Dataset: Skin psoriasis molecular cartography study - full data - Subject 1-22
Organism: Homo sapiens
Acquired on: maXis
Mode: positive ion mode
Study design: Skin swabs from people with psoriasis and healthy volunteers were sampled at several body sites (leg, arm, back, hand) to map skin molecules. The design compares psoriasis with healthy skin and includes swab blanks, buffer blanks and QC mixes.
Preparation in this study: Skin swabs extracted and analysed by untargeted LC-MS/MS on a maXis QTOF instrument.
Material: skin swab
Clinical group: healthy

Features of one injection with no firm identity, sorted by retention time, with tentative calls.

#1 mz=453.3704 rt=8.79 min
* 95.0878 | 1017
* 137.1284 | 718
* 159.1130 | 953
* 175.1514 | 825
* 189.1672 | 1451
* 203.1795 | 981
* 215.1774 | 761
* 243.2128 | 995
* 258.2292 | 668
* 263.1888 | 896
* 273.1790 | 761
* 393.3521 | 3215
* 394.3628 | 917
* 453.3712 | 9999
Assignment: Main product ions: 393.3521 C29H45+, 203.1795 C15H23+. Tentative composition C31H49O2+.

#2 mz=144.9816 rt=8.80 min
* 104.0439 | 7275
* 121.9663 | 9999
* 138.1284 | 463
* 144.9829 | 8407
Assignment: Tentative composition C2H7ClO3P+. Much of the strong signal is not assigned to this ion.

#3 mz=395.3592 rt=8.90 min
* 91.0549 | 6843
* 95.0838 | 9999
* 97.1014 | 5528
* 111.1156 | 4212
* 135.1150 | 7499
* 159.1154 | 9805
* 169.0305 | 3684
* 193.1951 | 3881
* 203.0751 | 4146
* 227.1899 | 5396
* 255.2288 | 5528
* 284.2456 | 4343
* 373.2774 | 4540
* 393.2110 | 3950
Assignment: Fragments with one fitting formula: 111.1156 C8H15+, 97.1014 C7H13+, 91.0549 C7H7+. No confident formula. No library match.

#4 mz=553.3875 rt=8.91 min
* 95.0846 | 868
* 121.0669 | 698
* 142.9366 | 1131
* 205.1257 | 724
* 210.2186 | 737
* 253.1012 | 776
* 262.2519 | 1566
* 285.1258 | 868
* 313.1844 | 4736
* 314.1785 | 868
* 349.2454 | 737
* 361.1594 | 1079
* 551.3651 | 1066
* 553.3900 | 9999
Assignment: Tentative composition C33H54NaO5+. A better scan would help confirm this.

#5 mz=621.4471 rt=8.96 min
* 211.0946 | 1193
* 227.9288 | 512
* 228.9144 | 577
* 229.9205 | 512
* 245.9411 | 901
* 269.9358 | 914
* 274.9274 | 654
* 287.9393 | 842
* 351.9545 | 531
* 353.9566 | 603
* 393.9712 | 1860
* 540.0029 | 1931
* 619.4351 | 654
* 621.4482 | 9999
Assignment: Tentative composition C38H62NaO5+. This ion alone may not settle the call.

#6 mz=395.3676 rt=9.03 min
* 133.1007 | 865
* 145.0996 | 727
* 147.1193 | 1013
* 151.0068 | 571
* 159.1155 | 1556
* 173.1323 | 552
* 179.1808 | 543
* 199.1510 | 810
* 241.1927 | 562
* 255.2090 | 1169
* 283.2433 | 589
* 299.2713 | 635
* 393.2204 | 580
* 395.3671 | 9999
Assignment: Fragment formulas: 299.2713 C22H35+, 255.2090 C19H27+, 159.1155 C12H15+, 133.1007 C10H13+. Tentative composition C29H47+.

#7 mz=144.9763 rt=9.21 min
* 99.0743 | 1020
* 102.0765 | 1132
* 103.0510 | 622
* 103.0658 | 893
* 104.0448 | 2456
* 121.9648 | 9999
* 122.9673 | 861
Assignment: Reads as inorganic or metal-containing ion. A better scan would help confirm this.

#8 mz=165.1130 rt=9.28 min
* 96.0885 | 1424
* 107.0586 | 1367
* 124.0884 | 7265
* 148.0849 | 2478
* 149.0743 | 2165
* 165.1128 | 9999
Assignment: Tentative composition C8H13N4+. A better scan would help confirm this.

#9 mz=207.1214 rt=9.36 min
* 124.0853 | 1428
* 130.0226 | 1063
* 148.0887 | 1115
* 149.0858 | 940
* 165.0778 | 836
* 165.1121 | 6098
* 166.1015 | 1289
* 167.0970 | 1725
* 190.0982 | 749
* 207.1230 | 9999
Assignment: Tentative composition C8H16N4NaO+. This ion alone may not settle the call.

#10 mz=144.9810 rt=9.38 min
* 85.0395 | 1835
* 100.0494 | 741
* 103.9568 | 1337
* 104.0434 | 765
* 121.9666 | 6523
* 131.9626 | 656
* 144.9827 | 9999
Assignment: Tentative composition C2H7ClO3P+. A better scan would help confirm this.

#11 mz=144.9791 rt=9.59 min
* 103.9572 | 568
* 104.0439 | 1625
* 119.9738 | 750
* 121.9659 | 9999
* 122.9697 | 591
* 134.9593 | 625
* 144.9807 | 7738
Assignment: Reads as inorganic or metal-containing ion.

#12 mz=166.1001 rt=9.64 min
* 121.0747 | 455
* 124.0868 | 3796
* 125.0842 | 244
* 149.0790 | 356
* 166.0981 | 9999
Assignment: Ion C8H12N3O+, likely [M+H]+ of C8H11N3O; structure open.

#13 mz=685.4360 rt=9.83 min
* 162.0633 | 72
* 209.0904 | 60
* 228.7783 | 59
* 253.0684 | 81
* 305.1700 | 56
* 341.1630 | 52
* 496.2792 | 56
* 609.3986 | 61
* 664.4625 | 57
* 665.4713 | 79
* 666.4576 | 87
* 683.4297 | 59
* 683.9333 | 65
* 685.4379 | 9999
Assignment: Tentative composition C42H63NaO4P+. This ion alone may not settle the call.
